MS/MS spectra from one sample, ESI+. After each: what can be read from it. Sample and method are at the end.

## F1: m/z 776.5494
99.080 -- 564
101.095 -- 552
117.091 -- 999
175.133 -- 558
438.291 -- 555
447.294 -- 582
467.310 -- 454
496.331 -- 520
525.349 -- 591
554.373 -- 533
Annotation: By mass alone: 117.091 C6H13O2+. Eluted at 9.9 min.

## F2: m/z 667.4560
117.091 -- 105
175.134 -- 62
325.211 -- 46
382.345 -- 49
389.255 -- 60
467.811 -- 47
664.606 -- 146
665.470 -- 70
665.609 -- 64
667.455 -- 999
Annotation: By mass alone: 117.091 C6H13O2+. Eluted at 9.9 min.

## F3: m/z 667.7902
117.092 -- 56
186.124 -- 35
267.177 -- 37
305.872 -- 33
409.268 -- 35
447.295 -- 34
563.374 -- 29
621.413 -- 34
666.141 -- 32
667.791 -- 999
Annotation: Likely inorganic or metal-containing ion. This scan alone may not settle the call. (p = 0.78). Eluted at 9.9 min.

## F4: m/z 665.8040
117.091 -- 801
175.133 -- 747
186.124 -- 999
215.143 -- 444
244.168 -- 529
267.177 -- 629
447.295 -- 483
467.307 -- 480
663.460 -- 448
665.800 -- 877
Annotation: Likely inorganic or metal-containing ion. This scan alone may not settle the call. (p = 0.75). Eluted at 9.9 min.

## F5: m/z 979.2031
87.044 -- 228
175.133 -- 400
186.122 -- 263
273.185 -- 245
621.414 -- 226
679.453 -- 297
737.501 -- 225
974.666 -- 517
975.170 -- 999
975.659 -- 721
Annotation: By mass alone: 87.044 C4H7O2+. Eluted at 9.9 min.

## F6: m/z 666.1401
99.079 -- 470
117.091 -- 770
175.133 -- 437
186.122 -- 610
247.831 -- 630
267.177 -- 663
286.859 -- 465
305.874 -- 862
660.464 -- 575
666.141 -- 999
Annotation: Likely inorganic or metal-containing ion. This scan alone may not settle the call. (p = 0.78). Eluted at 10.0 min.

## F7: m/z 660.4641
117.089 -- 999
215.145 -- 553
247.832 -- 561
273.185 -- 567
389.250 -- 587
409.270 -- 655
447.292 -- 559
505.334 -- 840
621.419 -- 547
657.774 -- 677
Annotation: No annotation. Eluted at 10.0 min.

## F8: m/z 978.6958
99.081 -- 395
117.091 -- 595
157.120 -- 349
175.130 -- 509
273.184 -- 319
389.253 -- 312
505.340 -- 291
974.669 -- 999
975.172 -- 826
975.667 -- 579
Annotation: By mass alone: 99.081 C6H11O+. Eluted at 10.0 min.

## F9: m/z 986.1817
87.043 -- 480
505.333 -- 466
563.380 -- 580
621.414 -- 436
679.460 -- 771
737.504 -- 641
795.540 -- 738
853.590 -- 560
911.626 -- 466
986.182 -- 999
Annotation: By mass alone: 87.043 C4H7O2+. Eluted at 10.0 min.

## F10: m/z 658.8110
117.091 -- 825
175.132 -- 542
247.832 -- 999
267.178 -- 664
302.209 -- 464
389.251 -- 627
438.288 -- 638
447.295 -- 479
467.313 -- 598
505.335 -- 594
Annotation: No confident match or formula. Eluted at 10.0 min.

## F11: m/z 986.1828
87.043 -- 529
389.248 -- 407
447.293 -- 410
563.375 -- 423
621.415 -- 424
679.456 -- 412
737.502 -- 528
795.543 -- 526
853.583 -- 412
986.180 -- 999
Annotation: Unassigned. Eluted at 10.0 min.

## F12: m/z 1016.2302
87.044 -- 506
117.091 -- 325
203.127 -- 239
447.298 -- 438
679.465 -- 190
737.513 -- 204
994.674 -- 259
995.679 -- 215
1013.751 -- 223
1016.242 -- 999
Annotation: By mass alone: 87.044 C4H7O2+. Eluted at 10.2 min.

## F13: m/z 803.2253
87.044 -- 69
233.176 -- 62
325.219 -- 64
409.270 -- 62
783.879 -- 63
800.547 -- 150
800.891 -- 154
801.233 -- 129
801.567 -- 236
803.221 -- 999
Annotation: By mass alone: 87.044 C4H7O2+. Eluted at 10.2 min.

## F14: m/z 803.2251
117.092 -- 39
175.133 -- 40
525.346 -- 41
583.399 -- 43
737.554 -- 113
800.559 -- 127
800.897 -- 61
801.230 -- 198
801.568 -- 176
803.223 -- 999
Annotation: By mass alone: 117.092 C6H13O2+. Eluted at 10.2 min.

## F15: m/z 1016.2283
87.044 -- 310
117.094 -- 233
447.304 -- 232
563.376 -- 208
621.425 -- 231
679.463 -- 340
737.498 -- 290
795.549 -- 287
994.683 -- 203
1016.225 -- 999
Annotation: By mass alone: 87.044 C4H7O2+. Eluted at 10.2 min.

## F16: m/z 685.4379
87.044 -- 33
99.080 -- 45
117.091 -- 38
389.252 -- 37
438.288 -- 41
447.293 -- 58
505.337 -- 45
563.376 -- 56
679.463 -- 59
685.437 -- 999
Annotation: Ion formula probably C42H63NaO4P+. Another ion of the same compound would help confirm this. Eluted at 10.2 min.

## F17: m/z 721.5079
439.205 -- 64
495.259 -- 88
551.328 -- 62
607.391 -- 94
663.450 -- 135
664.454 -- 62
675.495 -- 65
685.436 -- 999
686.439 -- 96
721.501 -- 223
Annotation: Ion formula probably C44H70N2O4P+. Another ion of the same compound would help confirm this. Much of the strong signal is not assigned to this ion. Eluted at 10.2 min.

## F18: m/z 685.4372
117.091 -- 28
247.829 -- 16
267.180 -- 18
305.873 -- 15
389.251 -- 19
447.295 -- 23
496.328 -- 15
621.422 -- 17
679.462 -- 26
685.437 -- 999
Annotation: Ion formula probably C42H63NaO4P+. Another ion of the same compound would help confirm this. Eluted at 10.3 min.

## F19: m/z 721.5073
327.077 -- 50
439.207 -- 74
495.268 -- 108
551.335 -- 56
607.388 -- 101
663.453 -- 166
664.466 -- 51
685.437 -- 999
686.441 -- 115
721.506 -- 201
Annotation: Ion formula probably C44H70N2O4P+. Another ion of the same compound would help confirm this. Much of the strong signal is not assigned to this ion. Eluted at 10.3 min.

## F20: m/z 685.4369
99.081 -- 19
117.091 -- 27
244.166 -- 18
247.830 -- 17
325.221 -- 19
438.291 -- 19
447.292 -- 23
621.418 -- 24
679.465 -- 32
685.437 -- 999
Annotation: Ion formula probably C42H63NaO4P+. Another ion of the same compound would help confirm this. Eluted at 10.3 min.

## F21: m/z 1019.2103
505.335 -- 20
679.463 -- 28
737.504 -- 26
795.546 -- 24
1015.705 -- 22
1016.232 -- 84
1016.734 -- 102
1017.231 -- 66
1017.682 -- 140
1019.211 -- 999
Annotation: Unassigned. Eluted at 10.3 min.

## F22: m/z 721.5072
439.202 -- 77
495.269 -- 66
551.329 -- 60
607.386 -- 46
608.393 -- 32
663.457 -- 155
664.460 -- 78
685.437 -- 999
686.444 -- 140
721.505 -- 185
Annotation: Ion formula probably C44H70N2O4P+. Another ion of the same compound would help confirm this. Much of the strong signal is not assigned to this ion. Eluted at 10.3 min.

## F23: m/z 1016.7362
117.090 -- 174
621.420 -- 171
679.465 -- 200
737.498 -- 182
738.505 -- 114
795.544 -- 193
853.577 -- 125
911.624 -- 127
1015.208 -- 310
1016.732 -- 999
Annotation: No confident match or formula. Eluted at 10.3 min.

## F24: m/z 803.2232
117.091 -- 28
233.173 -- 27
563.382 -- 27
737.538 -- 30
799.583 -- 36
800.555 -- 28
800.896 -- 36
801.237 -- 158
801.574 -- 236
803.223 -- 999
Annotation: Unknown. Eluted at 10.3 min.

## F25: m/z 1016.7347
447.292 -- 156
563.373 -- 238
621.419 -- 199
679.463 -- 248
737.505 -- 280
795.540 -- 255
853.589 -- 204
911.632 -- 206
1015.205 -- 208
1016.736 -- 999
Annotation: Unassigned. Eluted at 10.3 min.

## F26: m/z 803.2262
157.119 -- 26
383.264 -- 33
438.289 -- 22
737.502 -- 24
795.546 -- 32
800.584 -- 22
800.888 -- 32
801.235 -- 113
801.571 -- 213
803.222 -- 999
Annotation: Not annotated. Eluted at 10.3 min.

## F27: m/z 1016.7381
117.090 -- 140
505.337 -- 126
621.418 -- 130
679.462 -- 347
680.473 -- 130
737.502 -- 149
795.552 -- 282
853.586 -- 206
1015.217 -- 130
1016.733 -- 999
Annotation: No annotation. Eluted at 10.3 min.

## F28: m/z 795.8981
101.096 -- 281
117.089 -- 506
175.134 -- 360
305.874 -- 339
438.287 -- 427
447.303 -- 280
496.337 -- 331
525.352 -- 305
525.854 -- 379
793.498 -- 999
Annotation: By mass alone: 101.096 C6H13O+. Eluted at 10.4 min.

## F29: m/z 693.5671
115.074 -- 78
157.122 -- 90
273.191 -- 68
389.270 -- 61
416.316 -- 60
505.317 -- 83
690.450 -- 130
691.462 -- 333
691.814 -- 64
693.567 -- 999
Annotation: By mass alone: 157.122 C9H17O2+. Eluted at 10.4 min.

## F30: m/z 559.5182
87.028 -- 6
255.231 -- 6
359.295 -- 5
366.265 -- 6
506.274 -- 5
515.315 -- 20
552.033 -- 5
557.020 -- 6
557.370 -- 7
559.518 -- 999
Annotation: The ion is C34H68N2NaO2+. Another ion of the same compound would help confirm this. Eluted at 10.4 min.

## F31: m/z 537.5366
281.297 -- 128
282.279 -- 999 "C18H36NO+"
283.281 -- 201
284.284 -- 21
299.306 -- 131 "C18H39N2O+"
300.304 -- 21
537.537 -- 412 "C34H69N2O2+ (precursor)"
Annotation: Tentatively N-[2-(hexadecanoylamino)ethyl]hexadecanamide, CCCCCCCCCCCCCCCC(=O)NCCNC(=O)CCCCCCCCCCCCCCC or a related isomer (C34H68N2O2, [M+H]+). This scan alone may not settle the call. (p = 0.70). Eluted at 10.4 min.
Chance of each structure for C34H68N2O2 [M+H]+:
  N-[2-(hexadecanoylamino)ethyl]hexadecanamide, CCCCCCCCCCCCCCCC(=O)NCCNC(=O)CCCCCCCCCCCCCCC: 0.70
  other: 0.30

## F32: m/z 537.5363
281.296 -- 169 "C18H37N2+"
282.280 -- 999 "C18H36NO+"
283.282 -- 228
284.287 -- 23
299.305 -- 215 "C18H39N2O+"
300.309 -- 33
537.537 -- 569 "C34H69N2O2+ (precursor)"
Annotation: Tentatively N-[2-(hexadecanoylamino)ethyl]hexadecanamide, CCCCCCCCCCCCCCCC(=O)NCCNC(=O)CCCCCCCCCCCCCCC or a related isomer (C34H68N2O2, [M+H]+). (p = 0.68). Eluted at 10.4 min.
Chance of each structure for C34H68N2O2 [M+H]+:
  N-[2-(hexadecanoylamino)ethyl]hexadecanamide, CCCCCCCCCCCCCCCC(=O)NCCNC(=O)CCCCCCCCCCCCCCC: 0.68
  other: 0.32

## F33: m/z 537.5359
281.294 -- 161 "C18H37N2+"
282.279 -- 999 "C18H36NO+"
283.283 -- 195
299.307 -- 232
300.309 -- 50
537.536 -- 908 "C34H69N2O2+ (precursor)"
Annotation: Tentatively N-[2-(hexadecanoylamino)ethyl]hexadecanamide, CCCCCCCCCCCCCCCC(=O)NCCNC(=O)CCCCCCCCCCCCCCC or a related isomer (C34H68N2O2, [M+H]+). Class: Fatty Acyls. (p = 0.68). Eluted at 10.5 min.
Chance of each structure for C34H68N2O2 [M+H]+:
  N-[2-(hexadecanoylamino)ethyl]hexadecanamide, CCCCCCCCCCCCCCCC(=O)NCCNC(=O)CCCCCCCCCCCCCCC: 0.68
  other: 0.32

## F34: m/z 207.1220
83.055 -- 44
124.087 -- 37
148.087 -- 106 "C8H10N3+ (C2H5NO lost)"
149.070 -- 23
149.097 -- 106
150.055 -- 44
165.114 -- 999 "C8H13N4+ (C2H2O lost)"
166.071 -- 41
166.096 -- 119
207.123 -- 754 "C10H15N4O+ (precursor)"
Annotation: Likely formula C10H14N4O ([M+H]+, ion C10H15N4O+). (p = 0.79). Eluted at 10.5 min.

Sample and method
Organism or sample type: Homo sapiens
MS platform: maXis
Preparation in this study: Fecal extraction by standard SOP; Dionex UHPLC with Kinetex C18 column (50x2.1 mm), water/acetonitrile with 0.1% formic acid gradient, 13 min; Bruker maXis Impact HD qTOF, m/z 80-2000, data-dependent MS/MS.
Sample: material: feces
Project: Danone fermentation study
